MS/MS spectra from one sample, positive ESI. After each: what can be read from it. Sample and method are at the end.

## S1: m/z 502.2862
86.0966 : 100% C5H12N+
72.0811 : 61% C4H10N+
70.0655 : 49% C4H8N+
185.1288 : 25% C9H17N2O2+
242.1506 : 24% C11H20N3O3+
129.1025 : 21%
84.0809 : 20% C5H10N+
84.0446 : 19% C4H6NO+
199.1804 : 19% C11H23N2O+
101.0710 : 17% C4H9N2O+
229.1555 : 11% C11H21N2O3+
148.0603 : 10% C5H10NO4+
227.1750 : 9% C12H23N2O2+
259.0927 : 9% C10H15N2O6+
110.0714 : 9% C5H8N3+
215.1393 : 8% C10H19N2O3+
102.0551 : 8% C4H8NO2+
258.1082 : 8% C10H16N3O5+
183.1122 : 6% C9H15N2O2+
85.0845 : 6%
185.0925 : 5% C8H13N2O3+
261.1466 : 5%
What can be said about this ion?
Best ion formula, uncertain: C22H40N5O8+. This ion alone may not settle the call. Retention time: 1.5 min.

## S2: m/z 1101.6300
104.1072 : 100% C5H14NO+
86.0967 : 46% C5H12N+
378.9896 : 25%
72.0815 : 10% C4H10N+
487.2768 : 6%
184.0740 : 5%
319.9117 : 5%
60.0812 : 4% C3H10N+
923.3655 : 4%
Best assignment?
A weak lead: LPS 19:0, C25H50NO9P, [2M+Na]+. This ion alone may not settle the call. Retention time: 6.8 min.

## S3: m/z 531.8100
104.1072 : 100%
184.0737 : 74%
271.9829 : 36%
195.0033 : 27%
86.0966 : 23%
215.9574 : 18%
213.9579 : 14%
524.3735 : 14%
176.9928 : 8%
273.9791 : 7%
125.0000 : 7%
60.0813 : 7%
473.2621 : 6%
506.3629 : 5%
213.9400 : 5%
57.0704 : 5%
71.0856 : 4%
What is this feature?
By mass alone: 104.1072 C5H14NO+, 86.0966 C5H12N+, 60.0813 C3H10N+. Possible markers: 104.1072 (choline). Retention time: 6.8 min.

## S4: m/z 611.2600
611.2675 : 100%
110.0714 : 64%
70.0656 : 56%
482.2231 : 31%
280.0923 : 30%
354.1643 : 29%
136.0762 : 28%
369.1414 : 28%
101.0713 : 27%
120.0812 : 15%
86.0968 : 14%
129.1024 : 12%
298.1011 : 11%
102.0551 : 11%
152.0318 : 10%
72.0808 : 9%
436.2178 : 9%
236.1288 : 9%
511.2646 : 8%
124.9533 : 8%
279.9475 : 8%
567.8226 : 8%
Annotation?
By mass alone: 136.0762 C8H10NO+, 120.0812 C8H10N+, 110.0714 C5H8N3+, 102.0551 C4H8NO2+, 101.0713 C4H9N2O+, 86.0968 C5H12N+, 72.0808 C4H10N+, 70.0656 C4H8N+. Possible markers: 136.0762 (tyrosine immonium), 120.0812 (phenylalanine immonium), 110.0714 (histidine immonium). Retention time: 0.6 min.

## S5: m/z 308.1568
86.0966 : 100% C5H12N+
308.1593 : 55% precursor
120.0809 : 55% C8H10N+
70.0656 : 39% C4H8N+
84.0810 : 33% C5H10N+
129.1026 : 30%
84.0446 : 29% C4H6NO+
72.0812 : 28% C4H10N+
110.0713 : 25% C5H8N3+
195.0749 : 23% C7H12N2NaO3+
69.0702 : 9% C5H9+
130.0651 : 9% C9H8N+
56.0500 : 8% C3H6N+
136.0760 : 8% C8H10NO+
102.0548 : 8% C4H8NO2+
130.0865 : 8% C6H12NO2+
211.1052 : 8% C8H16N2NaO3+ (loss of C5H7NO)
147.1138 : 8%
191.1176 : 7% C11H15N2O+
116.0700 : 7% C5H10NO2+
60.0450 : 6% C2H6NO+
162.0757 : 6% C6H12NO4+
Annotation?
C13H23N3NaO4+; most likely C13H23N3O4 as [M+Na]+. No structure assigned. Retention time: 0.9 min.

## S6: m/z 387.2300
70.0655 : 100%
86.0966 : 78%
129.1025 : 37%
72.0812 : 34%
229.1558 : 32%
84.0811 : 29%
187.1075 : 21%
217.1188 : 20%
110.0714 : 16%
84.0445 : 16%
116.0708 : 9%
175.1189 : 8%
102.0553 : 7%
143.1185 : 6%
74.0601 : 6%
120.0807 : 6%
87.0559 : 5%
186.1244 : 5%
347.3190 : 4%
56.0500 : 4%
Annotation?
By mass alone: 143.1185 C7H15N2O+, 120.0807 C8H10N+, 116.0708 C5H10NO2+, 110.0714 C5H8N3+, 102.0553 C4H8NO2+, 86.0966 C5H12N+, 84.0811 C5H10N+, 84.0445 C4H6NO+, 74.0601 C3H8NO+, 72.0812 C4H10N+, 70.0655 C4H8N+. Possible markers: 110.0714 (histidine immonium), 86.0966 (leucine or isoleucine immonium), 84.0811 (lysine or pipecolate immonium). Retention time: 1.1 min.

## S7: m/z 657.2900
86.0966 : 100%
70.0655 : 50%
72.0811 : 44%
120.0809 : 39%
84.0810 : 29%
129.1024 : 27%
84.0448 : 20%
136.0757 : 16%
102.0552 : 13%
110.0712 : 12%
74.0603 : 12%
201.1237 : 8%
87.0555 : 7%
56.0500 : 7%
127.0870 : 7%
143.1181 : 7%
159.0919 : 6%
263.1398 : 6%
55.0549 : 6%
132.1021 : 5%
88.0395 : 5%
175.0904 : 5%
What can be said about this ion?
By mass alone: 159.0919 C10H11N2+, 143.1181 C7H15N2O+, 136.0757 C8H10NO+, 132.1021 C6H14NO2+, 127.0870 C6H11N2O+, 120.0809 C8H10N+, 110.0712 C5H8N3+, 102.0552 C4H8NO2+, 88.0395 C3H6NO2+, 87.0555 C3H7N2O+, 86.0966 C5H12N+, 84.0810 C5H10N+, 84.0448 C4H6NO+, 74.0603 C3H8NO+, 72.0811 C4H10N+, 70.0655 C4H8N+, 56.0500 C3H6N+, 55.0549 C4H7+. Possible markers: 136.0757 (tyrosine immonium), 120.0809 (phenylalanine immonium), 86.0966 (leucine or isoleucine immonium). Retention time: 3.9 min.

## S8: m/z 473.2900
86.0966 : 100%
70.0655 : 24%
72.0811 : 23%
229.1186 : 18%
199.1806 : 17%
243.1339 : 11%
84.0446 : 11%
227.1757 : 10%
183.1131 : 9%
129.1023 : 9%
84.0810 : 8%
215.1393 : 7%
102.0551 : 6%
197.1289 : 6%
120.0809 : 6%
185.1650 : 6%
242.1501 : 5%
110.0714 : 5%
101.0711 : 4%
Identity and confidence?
By mass alone: 120.0809 C8H10N+, 110.0714 C5H8N3+, 102.0551 C4H8NO2+, 86.0966 C5H12N+, 84.0810 C5H10N+, 84.0446 C4H6NO+, 72.0811 C4H10N+, 70.0655 C4H8N+. Possible markers: 86.0966 (leucine or isoleucine immonium), 70.0655 (proline immonium). Retention time: 2.9 min.

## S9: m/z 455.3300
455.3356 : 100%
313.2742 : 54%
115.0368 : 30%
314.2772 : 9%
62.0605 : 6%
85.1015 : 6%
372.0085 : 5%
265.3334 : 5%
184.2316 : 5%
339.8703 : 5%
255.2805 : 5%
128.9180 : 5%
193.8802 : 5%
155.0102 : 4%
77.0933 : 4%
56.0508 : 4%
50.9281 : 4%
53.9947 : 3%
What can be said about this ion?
By mass alone: 85.1015 C6H13+, 62.0605 C2H8NO+. Retention time: 6.9 min.

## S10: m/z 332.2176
173.1287 : 100% C8H17N2O2+
86.0966 : 58% C5H12N+
201.1235 : 21% C9H17N2O3+
87.0554 : 10% C3H7N2O+
60.0449 : 8% C2H6NO+
132.1020 : 6% C6H14NO2+
70.0655 : 6% C4H8N+
128.1070 : 5% C7H14NO+
174.1325 : 4%
219.1345 : 4% C9H19N2O4+
Best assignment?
[M+H]+ of C15H29N3O5; a weak lead is Ser-Ile-Leu, CCC(C)C(NC(=O)C(N)CO)C(=O)NC(CC(C)C)C(=O)O or something close to it. Retention time: 2.7 min.
Candidates for C15H29N3O5 [M+H]+, with the chance of each: Ser-Ile-Ile, CCC(C)C(NC(=O)C(NC(=O)C(N)CO)C(C)CC)C(=O)O: 16%; Ser-Ile-Leu, CCC(C)C(NC(=O)C(N)CO)C(=O)NC(CC(C)C)C(=O)O: 10%; Ser-Leu-Leu, CC(C)CC(NC(=O)C(CC(C)C)NC(=O)C(N)CO)C(=O)O: 4%; Ser-Leu-Ile, CCC(C)C(NC(=O)C(CC(C)C)NC(=O)C(N)CO)C(=O)O: 4%; not listed: 66%

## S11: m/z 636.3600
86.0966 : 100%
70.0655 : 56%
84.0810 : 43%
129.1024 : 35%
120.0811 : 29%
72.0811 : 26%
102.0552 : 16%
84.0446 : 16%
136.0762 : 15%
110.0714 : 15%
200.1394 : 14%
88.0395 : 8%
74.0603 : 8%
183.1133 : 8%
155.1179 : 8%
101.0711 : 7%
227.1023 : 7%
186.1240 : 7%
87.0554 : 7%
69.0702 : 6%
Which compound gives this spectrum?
By mass alone: 155.1179 C8H15N2O+, 136.0762 C8H10NO+, 120.0811 C8H10N+, 110.0714 C5H8N3+, 102.0552 C4H8NO2+, 101.0711 C4H9N2O+, 88.0395 C3H6NO2+, 87.0554 C3H7N2O+, 86.0966 C5H12N+, 84.0810 C5H10N+, 84.0446 C4H6NO+, 74.0603 C3H8NO+, 72.0811 C4H10N+, 70.0655 C4H8N+, 69.0702 C5H9+. Possible markers: 136.0762 (tyrosine immonium), 120.0811 (phenylalanine immonium), 86.0966 (leucine or isoleucine immonium). Tentative formulas, best first: C31H50N5O9+ 0.16. Retention time: 4.0 min.

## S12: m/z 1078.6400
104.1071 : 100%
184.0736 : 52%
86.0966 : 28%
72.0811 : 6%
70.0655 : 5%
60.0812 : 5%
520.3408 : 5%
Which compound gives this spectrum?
By mass alone: 104.1071 C5H14NO+, 86.0966 C5H12N+, 72.0811 C4H10N+, 70.0655 C4H8N+, 60.0812 C3H10N+. Possible markers: 104.1071 (choline). Retention time: 6.0 min.

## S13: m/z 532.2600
70.0655 : 100% C4H8N+
86.0966 : 93% C5H12N+
201.0872 : 77% C8H13N2O4+
129.1023 : 44%
72.0811 : 43% C4H10N+
173.0924 : 41% C7H13N2O3+
272.1242 : 40% C11H18N3O5+
318.1491 : 39%
169.0973 : 37% C8H13N2O2+
84.0810 : 29% C5H10N+
101.0711 : 27% C4H9N2O+
141.1022 : 26% C7H13N2O+
102.0550 : 23% C4H8NO2+
148.0607 : 23% C5H10NO4+
157.1337 : 22% C8H17N2O+
84.0445 : 20% C4H6NO+
244.1661 : 17% C11H22N3O3+
185.1290 : 15% C9H17N2O2+
173.1291 : 15% C8H17N2O2+
155.0817 : 15% C7H11N2O2+
129.0657 : 13% C5H9N2O2+
215.1391 : 13% C10H19N2O3+
What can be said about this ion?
C22H38N5O10+; most likely C22H37N5O10 as [M+H]+. No structure assigned. Retention time: 0.5 min.

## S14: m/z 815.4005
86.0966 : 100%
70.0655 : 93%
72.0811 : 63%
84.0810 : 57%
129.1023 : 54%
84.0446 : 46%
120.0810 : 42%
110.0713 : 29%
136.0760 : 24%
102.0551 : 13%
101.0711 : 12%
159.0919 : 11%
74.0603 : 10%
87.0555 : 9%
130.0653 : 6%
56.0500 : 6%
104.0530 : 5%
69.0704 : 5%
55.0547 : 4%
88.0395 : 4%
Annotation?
By mass alone: 159.0919 C10H11N2+, 136.0760 C8H10NO+, 130.0653 C9H8N+, 120.0810 C8H10N+, 110.0713 C5H8N3+, 102.0551 C4H8NO2+, 101.0711 C4H9N2O+, 87.0555 C3H7N2O+, 86.0966 C5H12N+, 84.0810 C5H10N+, 84.0446 C4H6NO+, 74.0603 C3H8NO+, 72.0811 C4H10N+, 70.0655 C4H8N+, 56.0500 C3H6N+. Possible markers: 136.0760 (tyrosine immonium), 120.0810 (phenylalanine immonium), 110.0713 (histidine immonium). Retention time: 4.3 min.

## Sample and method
Organism: Mus musculus
Acquired on: Q Exactive
Preparation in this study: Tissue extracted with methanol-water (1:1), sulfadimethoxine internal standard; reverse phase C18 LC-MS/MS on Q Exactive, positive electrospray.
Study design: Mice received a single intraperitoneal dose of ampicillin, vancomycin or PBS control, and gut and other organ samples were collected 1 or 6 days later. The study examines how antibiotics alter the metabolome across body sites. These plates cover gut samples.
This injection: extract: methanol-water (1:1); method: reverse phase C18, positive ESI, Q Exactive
Title: ABX 3D Mouse Plates 1-16
MassIVE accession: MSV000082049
